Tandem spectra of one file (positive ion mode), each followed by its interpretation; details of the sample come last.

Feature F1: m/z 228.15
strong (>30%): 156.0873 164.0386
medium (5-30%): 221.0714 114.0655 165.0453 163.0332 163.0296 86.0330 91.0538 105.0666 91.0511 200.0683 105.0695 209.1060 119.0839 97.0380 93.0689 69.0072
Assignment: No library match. No formula scored well. It comes off at 14.7 min.

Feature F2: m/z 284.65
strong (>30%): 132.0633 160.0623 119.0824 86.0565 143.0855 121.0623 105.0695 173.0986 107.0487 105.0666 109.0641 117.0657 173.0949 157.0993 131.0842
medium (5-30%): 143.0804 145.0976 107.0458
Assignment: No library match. No formula scored well. It comes off at 14.7 min.

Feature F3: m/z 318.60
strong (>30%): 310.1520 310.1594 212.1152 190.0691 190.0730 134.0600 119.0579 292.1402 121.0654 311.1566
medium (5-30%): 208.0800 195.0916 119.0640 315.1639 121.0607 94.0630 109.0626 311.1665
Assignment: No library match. No formula scored well. It comes off at 14.7 min.

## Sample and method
Species named by the depositors: Water
Material: river water passive sampler extract
Method: in-house method, reversed-phase LC-HRMS
Keywords: Network
